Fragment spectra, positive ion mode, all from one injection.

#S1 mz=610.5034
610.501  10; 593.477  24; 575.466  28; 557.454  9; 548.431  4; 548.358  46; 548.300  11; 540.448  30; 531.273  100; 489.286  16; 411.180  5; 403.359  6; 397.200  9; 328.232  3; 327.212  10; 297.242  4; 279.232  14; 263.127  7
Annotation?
Ion C36H68NO6+, likely [M+NH4]+ of C36H64O6; structure open. Some main peaks are unassigned, so the spectrum may be mixed. Retention time: 2.4 min.

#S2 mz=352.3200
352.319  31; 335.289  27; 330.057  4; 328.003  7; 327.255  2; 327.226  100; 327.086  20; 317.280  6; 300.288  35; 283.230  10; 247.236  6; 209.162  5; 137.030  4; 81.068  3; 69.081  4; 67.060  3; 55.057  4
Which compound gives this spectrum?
The ion is C22H42NO2+. A better scan would help confirm this. Some main peaks are unassigned, so the spectrum may be mixed. Retention time: 2.4 min.

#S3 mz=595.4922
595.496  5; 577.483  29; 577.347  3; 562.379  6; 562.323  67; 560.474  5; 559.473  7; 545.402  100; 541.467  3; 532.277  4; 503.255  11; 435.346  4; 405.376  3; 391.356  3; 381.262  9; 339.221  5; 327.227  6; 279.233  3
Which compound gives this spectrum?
Best ion formula, uncertain: C36H67O6+. Some main peaks are unassigned, so the spectrum may be mixed. Retention time: 2.4 min.

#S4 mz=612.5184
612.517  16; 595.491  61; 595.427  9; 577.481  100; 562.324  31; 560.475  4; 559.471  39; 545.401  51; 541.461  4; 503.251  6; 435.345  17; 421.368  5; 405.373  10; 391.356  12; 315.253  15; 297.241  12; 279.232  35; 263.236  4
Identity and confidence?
Ion C36H70NO6+, likely [M+NH4]+ of C36H66O6; structure open. (p = 0.83). Retention time: 2.4 min.
Peaks:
  612.517 = precursor
  595.491 = C36H67O6+ (loss of NH3)
  577.481 = C36H65O5+ (loss of H2O + NH3)
  559.471 = C36H63O4+ (loss of 2 H2O + NH3)
  541.461 = C36H61O3+ (loss of H9NO3)
  421.368 = C27H49O3+ (loss of C9H21NO3)
  405.373 = C27H49O2+
  391.356 = C26H47O2+
  315.253 = C18H35O4+
  297.241 = C18H33O3+
  279.232 = C18H31O2+

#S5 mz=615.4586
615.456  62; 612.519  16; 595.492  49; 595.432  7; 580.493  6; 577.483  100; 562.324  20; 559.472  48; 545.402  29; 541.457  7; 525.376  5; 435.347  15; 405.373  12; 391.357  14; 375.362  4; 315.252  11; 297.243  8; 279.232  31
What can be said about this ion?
Best ion formula, uncertain: C36H64NaO6+. Retention time: 2.4 min.

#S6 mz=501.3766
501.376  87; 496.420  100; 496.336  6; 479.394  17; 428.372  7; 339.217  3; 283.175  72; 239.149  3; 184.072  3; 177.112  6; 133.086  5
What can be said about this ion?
Best ion formula, uncertain: C26H54NaO7+. Retention time: 2.5 min.

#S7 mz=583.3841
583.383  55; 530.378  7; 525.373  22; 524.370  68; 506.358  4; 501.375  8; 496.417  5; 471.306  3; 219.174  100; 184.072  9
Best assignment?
Best ion formula, uncertain: C33H51N4O5+. (p = 0.57). Retention time: 2.5 min.
Peaks:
  583.383 = precursor
  524.370 = C31H48N4O3+•
  506.358 = C28H48N3O5+ (loss of C5H3N)
  219.174 = C15H23O+
  184.072 = C7H10N3O3+
Chance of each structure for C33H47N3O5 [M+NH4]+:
  CC(C)(C)c1cc(Cn2c(=O)[nH]c(=O)n(Cc3cc(C(C)(C)C)c(O)c(C(C)(C)C)c3)c2=O)cc(C(C)(C)C)c1O 0.46
  other 0.54

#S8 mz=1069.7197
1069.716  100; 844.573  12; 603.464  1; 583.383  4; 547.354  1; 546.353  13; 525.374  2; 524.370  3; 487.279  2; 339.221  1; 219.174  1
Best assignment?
The ion is C52H108N2NaO14P2+. This ion alone may not settle the call. Retention time: 2.5 min.

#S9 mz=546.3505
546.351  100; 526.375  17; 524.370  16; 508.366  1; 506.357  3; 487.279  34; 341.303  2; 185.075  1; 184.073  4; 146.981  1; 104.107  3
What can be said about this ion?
Likely the lipid LPC 18:0 or its isomer PC O-18:0 (C26H54NO7P, [M+Na]+). (p = 0.72). Retention time: 2.6 min.
Peaks:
  546.351 = precursor
  487.279 = C23H45NaO7P+ (loss of C3H9N)
  341.303 = C21H41O3+
  104.107 = C5H14NO+

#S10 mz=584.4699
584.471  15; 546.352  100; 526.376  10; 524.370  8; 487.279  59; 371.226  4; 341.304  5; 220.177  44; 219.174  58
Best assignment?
Best ion formula, uncertain: C30H66NO9+. A better scan would help confirm this. Some main peaks are unassigned, so the spectrum may be mixed. Retention time: 2.6 min.

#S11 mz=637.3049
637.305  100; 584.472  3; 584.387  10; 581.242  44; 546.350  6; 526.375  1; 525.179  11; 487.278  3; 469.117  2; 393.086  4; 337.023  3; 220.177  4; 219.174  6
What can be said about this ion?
Best ion formula, uncertain: C33H51O8P2+. This ion alone may not settle the call. (p = 0.76). Retention time: 2.6 min.
Peaks:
  637.305 = precursor
  581.242 = C29H43O8P2+ (loss of C4H8)
  525.179 = C25H35O8P2+ (loss of C8H16)
  469.117 = C21H27O8P2+ (loss of C12H24)
  393.086 = C15H23O8P2+
  337.023 = C11H15O8P2+
  219.174 = C15H23O+

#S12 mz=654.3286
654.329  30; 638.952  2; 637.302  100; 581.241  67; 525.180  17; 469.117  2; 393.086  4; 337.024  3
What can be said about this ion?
Tentatively CC(C)(C)c1ccc(OP2(=O)OCC3(CO2)COP(=O)(Oc2ccc(C(C)(C)C)cc2C(C)(C)C)OC3)c(C(C)(C)C)c1 (C33H50O8P2, [M+NH4]+). (p = 0.63). Retention time: 2.6 min.
Peaks:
  654.329 = precursor
  637.302 = C33H51O8P2+ (loss of NH3)
  581.241 = C29H43O8P2+ (loss of C4H11N)
  525.180 = C25H35O8P2+ (loss of C8H19N)
  393.086 = C15H23O8P2+
Chance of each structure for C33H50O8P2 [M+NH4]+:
  CC(C)(C)c1ccc(OP2(=O)OCC3(CO2)COP(=O)(Oc2ccc(C(C)(C)C)cc2C(C)(C)C)OC3)c(C(C)(C)C)c1 0.63
  other 0.37

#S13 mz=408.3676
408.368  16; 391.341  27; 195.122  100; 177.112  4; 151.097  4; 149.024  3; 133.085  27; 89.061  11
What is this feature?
Tentatively 2-[2-[2-(2-tetradecoxyethoxy)ethoxy]ethoxy]ethanol, CCCCCCCCCCCCCCOCCOCCOCCOCCO or a related isomer (C22H46O5, [M+NH4]+). Likely class: Organooxygen compounds. (p = 0.51). Retention time: 2.6 min.
Peaks:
  408.368 = precursor
  391.341 = C22H47O5+ (loss of NH3)
  195.122 = C8H19O5+
  151.097 = C6H15O4+
Chance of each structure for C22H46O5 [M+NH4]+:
  2-[2-[2-(2-tetradecoxyethoxy)ethoxy]ethoxy]ethanol, CCCCCCCCCCCCCCOCCOCCOCCOCCO 0.51
  other 0.49

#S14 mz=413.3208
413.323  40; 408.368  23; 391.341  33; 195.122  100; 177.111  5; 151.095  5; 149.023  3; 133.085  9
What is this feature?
Best ion formula, uncertain: C22H46NaO5+. This ion alone may not settle the call. (p = 0.62). Retention time: 2.6 min.
Peaks:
  413.323 = precursor
  195.122 = C8H19O5+

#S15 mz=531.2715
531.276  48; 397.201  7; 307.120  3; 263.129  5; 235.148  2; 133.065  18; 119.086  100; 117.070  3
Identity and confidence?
Tentative formulas, best first: C26H44O9P+, score 0.38; C33H39O6+, score 0.16; C31H40NaO6+, score 0.13. Small ions: 119.086 C9H11+. Retention time: 2.6 min.

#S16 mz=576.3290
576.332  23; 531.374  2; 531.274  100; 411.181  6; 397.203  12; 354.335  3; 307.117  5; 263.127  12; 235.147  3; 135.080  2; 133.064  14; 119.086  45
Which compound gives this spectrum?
Neutral losses: C2H7N to 531.274. Small ions: 119.086 C9H11+. Retention time: 2.6 min.

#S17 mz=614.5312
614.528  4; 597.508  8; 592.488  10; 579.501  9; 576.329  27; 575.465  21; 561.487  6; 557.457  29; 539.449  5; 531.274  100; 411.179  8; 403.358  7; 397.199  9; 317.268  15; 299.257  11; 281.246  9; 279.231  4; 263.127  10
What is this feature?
Best ion formula, uncertain: C36H72NO6+. A better scan would help confirm this. Some main peaks are unassigned, so the spectrum may be mixed. Retention time: 2.7 min.

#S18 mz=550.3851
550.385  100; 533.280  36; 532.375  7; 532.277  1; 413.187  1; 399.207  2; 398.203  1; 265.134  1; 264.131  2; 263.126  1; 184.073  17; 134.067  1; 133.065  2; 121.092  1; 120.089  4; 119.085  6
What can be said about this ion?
The ion is C28H57NO7P+. Retention time: 2.7 min.

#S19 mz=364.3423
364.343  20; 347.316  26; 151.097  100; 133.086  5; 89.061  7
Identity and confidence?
[M+NH4]+ of C20H42O4; probably 2-[2-(2-tetradecoxyethoxy)ethoxy]ethanol, CCCCCCCCCCCCCCOCCOCCOCCO or a near isomer. Likely class: Organooxygen compounds. (p = 0.72). Retention time: 2.8 min.
Peaks:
  364.343 = precursor
  347.316 = C20H43O4+ (loss of NH3)
  151.097 = C6H15O4+
Chance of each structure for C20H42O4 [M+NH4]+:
  2-[2-(2-tetradecoxyethoxy)ethoxy]ethanol, CCCCCCCCCCCCCCOCCOCCOCCO 0.72
  other 0.28

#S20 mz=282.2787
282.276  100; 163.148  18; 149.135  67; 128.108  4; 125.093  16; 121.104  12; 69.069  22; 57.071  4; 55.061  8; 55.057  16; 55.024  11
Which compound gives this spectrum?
Small ions: 69.069 C5H9+. Retention time: 2.9 min.

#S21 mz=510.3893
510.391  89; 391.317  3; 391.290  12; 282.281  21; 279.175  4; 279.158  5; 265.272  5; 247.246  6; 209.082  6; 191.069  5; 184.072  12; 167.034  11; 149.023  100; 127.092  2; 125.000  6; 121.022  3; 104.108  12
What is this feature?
Best ion formula, uncertain: C26H57NO6P+. A better scan would help confirm this. Retention time: 2.9 min.

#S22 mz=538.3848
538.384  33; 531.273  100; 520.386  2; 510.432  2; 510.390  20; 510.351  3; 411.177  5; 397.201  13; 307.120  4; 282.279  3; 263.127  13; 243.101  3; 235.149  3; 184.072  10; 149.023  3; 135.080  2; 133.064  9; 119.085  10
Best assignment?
The ion is C27H57NO7P+. Some main peaks are unassigned, so the spectrum may be mixed. Retention time: 2.9 min.

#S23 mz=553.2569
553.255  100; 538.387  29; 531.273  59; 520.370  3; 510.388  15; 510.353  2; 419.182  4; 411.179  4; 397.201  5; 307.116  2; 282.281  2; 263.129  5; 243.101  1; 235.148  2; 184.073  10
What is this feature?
Best ion formula, uncertain: C33H38NaO6+. This ion alone may not settle the call. Some main peaks are unassigned, so the spectrum may be mixed. Retention time: 2.9 min.

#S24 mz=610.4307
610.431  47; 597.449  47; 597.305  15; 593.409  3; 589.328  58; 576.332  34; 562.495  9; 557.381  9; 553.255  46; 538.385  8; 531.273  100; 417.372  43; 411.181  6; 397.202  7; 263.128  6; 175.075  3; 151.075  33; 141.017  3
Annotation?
The ion is C34H60NO8+. A better scan would help confirm this. Some main peaks are unassigned, so the spectrum may be mixed. Retention time: 2.9 min.

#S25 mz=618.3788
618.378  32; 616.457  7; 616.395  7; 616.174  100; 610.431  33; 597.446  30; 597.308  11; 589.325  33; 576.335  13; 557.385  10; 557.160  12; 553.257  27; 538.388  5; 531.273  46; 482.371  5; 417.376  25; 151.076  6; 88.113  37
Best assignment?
Neutral losses: C3H6 to 576.335. Small ions: 88.113 C5H14N+. Retention time: 2.9 min.

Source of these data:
Sample origin: Homo sapiens
Sample: material: plasma
Title: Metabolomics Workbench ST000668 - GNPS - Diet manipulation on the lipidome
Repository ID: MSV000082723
